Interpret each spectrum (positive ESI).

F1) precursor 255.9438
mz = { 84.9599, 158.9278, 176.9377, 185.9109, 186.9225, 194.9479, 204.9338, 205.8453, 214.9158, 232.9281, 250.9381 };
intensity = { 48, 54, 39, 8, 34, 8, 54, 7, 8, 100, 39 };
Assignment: Likely inorganic or metal-containing ion. Estimated probability 0.80. It comes off at 205 s.

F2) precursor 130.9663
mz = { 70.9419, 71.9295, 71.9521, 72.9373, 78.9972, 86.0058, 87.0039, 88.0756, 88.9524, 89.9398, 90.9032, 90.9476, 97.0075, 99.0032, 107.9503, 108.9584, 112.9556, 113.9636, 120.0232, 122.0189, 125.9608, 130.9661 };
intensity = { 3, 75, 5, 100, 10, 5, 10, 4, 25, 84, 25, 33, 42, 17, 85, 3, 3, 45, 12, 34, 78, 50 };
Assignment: Likely iron adduct ion: FeC2H5NO2+. Estimated probability 0.97. It comes off at 198 s.

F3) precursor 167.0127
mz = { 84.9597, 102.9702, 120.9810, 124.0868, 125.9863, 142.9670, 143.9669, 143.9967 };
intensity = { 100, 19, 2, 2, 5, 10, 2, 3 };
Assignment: Likely calcium adduct ion: CaC5H7N2O2+. Estimated probability 0.86. It comes off at 206 s.

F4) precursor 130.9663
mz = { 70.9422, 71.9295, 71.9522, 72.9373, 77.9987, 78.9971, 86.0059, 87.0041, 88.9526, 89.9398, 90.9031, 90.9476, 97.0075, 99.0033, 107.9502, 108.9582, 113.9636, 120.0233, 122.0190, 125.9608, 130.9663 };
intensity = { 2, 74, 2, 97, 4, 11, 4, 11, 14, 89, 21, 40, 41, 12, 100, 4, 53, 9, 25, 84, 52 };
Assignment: Likely iron adduct ion: FeC2H5NO2+. Estimated probability 0.97. It comes off at 168 s.

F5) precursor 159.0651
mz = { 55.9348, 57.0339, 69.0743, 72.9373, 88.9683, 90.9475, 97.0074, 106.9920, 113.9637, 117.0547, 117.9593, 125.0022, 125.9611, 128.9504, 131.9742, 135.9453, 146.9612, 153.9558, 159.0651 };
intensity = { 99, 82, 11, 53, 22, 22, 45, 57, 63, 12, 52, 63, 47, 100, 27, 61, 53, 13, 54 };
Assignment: Best ion formula, uncertain: C7H11O4+. A better scan would help confirm this. Much of the strong signal is not assigned to this ion. It comes off at 164 s.

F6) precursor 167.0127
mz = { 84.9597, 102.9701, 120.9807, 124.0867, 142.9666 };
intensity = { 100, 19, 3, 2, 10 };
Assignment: Likely calcium adduct ion: CaC5H7N2O2+. Estimated probability 0.86. It comes off at 176 s.

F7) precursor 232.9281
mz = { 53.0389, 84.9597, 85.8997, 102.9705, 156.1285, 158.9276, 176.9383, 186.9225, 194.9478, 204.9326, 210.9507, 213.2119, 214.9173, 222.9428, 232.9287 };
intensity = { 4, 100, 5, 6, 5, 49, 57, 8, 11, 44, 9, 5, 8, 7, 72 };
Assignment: Likely inorganic or metal-containing ion. Estimated probability 0.80. It comes off at 209 s.

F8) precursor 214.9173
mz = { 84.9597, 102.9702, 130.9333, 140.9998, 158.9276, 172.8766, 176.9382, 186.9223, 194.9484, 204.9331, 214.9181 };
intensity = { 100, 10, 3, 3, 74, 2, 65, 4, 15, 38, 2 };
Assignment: Likely inorganic or metal-containing ion. Estimated probability 0.80. It comes off at 163 s.

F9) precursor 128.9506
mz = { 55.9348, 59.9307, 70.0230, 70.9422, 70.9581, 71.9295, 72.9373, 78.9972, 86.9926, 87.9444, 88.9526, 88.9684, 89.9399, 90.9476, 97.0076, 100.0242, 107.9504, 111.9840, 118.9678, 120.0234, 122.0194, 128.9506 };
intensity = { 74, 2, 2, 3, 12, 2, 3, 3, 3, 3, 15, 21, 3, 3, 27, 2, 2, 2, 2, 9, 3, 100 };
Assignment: Likely inorganic or metal-containing ion. Estimated probability 0.80. It comes off at 212 s.

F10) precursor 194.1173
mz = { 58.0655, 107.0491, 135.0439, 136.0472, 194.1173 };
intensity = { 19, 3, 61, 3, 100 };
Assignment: Tentatively (4-carboxyphenyl)methyl-trimethylazanium, C[N+](C)(C)Cc1ccc(C(=O)O)cc1 (C11H16NO2, [M]+). Estimated probability 0.58. It comes off at 161 s.
Possible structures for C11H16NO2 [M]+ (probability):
  (4-carboxyphenyl)methyl-trimethylazanium, C[N+](C)(C)Cc1ccc(C(=O)O)cc1: 0.58
  (3-carboxyphenyl)methyl-trimethylazanium, C[N+](C)(C)Cc1cccc(C(=O)O)c1: 0.06
  none of these: 0.36
Annotated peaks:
  58.0655 C3H8N+
  107.0491 C7H7O+ (C4H9NO lost)
  135.0439 C8H7O2+ (C3H9N lost)
  194.1173 C11H16NO2+ precursor

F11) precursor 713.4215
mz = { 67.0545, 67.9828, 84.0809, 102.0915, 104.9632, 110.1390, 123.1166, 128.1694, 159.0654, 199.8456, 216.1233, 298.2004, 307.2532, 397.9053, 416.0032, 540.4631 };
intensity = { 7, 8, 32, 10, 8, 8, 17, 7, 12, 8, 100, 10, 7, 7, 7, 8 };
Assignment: Formula candidates: C36H61N2O12+ (61% of fragment height). It comes off at 190 s.

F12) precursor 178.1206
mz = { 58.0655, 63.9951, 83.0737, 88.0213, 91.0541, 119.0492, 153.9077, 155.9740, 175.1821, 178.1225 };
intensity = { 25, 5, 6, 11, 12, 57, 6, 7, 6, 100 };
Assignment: Likely formula C11H15NO ([M+H]+, ion C11H16NO+). Estimated probability 0.78. It comes off at 202 s.
Annotated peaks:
  58.0655 C3H8N+
  91.0541 C7H7+ (C4H9NO lost)
  119.0492 C8H7O+ (C3H9N lost)
  178.1225 C11H16NO+ precursor

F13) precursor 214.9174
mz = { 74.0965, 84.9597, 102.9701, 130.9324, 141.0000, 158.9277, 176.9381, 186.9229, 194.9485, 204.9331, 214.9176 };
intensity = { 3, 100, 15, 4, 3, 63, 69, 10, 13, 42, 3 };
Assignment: Likely inorganic or metal-containing ion. Estimated probability 0.80. It comes off at 193 s.

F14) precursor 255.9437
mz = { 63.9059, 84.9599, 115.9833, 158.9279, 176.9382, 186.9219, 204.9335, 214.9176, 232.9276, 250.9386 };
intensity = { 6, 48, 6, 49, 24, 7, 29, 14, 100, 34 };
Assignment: Likely inorganic or metal-containing ion. Estimated probability 0.80. It comes off at 175 s.

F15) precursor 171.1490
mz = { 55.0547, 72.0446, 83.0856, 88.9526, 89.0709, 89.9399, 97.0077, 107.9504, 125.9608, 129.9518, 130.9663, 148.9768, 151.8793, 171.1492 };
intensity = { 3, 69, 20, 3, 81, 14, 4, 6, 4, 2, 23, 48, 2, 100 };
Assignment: Tentatively 3-Cyclohexyl-1,1-dimethylurea, CN(C)C(=O)NC1CCCCC1 (C9H18N2O, [M+H]+). Estimated probability 0.59. It comes off at 205 s.
Possible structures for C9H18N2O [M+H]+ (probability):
  3-Cyclohexyl-1,1-dimethylurea, CN(C)C(=O)NC1CCCCC1: 0.59
  none of these: 0.41
Annotated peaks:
  72.0446 C3H6NO+ (C6H13N lost)
  83.0856 C6H11+ (C3H8N2O lost)
  89.0709 C3H9N2O+ (C6H10 lost)
  171.1492 C9H19N2O+ precursor

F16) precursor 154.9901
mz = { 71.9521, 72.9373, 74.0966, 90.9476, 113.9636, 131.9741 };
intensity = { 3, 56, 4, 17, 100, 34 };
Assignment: Likely inorganic or metal-containing ion. Estimated probability 0.80. It comes off at 179 s.

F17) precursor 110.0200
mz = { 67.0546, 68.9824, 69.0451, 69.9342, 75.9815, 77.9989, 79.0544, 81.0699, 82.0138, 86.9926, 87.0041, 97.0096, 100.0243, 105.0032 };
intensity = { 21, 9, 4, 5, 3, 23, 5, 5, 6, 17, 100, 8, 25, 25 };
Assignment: Likely magnesium adduct ion: MgC2H4N3O+. Estimated probability 0.65. It comes off at 195 s.

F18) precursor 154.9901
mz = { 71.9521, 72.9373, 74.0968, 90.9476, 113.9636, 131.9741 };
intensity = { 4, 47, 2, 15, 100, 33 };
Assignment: Likely inorganic or metal-containing ion. Estimated probability 0.80. It comes off at 209 s.

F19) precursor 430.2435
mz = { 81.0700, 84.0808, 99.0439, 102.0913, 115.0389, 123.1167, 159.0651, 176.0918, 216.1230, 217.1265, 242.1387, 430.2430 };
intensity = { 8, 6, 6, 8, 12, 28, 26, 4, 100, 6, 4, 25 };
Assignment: [M+H]+ of C21H35NO8, probably COC(=O)CCC(=O)OCCN1C(C)(C)CC(OC(=O)CCC(=O)OC)CC1(C)C. Estimated probability 0.78. It comes off at 186 s.
Possible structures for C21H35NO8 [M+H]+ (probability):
  COC(=O)CCC(=O)OCCN1C(C)(C)CC(OC(=O)CCC(=O)OC)CC1(C)C: 0.78
  none of these: 0.22
Annotated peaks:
  81.0700 C6H9+
  84.0808 C5H10N+ tetrahydropyridinium (piperidine type)
  99.0439 C5H7O2+
  102.0913 C5H12NO+
  115.0389 C5H7O3+
  123.1167 C9H15+
  159.0651 C7H11O4+
  176.0918 C7H14NO4+
  216.1230 C10H18NO4+
  430.2430 C21H36NO8+ precursor

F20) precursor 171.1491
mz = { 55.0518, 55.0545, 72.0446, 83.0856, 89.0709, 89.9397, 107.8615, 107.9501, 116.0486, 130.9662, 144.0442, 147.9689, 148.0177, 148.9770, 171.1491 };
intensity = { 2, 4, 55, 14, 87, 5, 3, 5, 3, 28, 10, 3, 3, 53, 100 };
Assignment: Tentatively 3-Cyclohexyl-1,1-dimethylurea, CN(C)C(=O)NC1CCCCC1 (C9H18N2O, [M+H]+). Estimated probability 0.59. It comes off at 175 s.
Possible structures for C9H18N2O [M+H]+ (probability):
  3-Cyclohexyl-1,1-dimethylurea, CN(C)C(=O)NC1CCCCC1: 0.59
  none of these: 0.41
Annotated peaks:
  55.0545 C4H7+
  72.0446 C3H6NO+ (C6H13N lost)
  83.0856 C6H11+ (C3H8N2O lost)
  89.0709 C3H9N2O+ (C6H10 lost)
  171.1491 C9H19N2O+ precursor

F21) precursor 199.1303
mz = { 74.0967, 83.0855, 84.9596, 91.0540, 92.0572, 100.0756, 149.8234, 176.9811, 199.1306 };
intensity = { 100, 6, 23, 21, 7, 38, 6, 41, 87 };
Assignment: Best ion formula, uncertain: C14H16N+. The selected precursor is its M+1 isotope peak. It comes off at 164 s.

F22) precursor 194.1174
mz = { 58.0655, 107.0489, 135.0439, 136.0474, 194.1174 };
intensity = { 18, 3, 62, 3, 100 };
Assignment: Tentatively (4-carboxyphenyl)methyl-trimethylazanium, C[N+](C)(C)Cc1ccc(C(=O)O)cc1 (C11H16NO2, [M]+). Estimated probability 0.58. It comes off at 191 s.
Possible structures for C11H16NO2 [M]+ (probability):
  (4-carboxyphenyl)methyl-trimethylazanium, C[N+](C)(C)Cc1ccc(C(=O)O)cc1: 0.58
  (3-carboxyphenyl)methyl-trimethylazanium, C[N+](C)(C)Cc1cccc(C(=O)O)c1: 0.06
  none of these: 0.36
Annotated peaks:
  58.0655 C3H8N+
  107.0489 C7H7O+ (C4H9NO lost)
  135.0439 C8H7O2+ (C3H9N lost)
  194.1174 C11H16NO2+ precursor

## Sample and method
Acquired on: Q Exactive
Run type: blank
Data set: ABX 3D Mouse Plates 22-28
Tags: 3DMouse
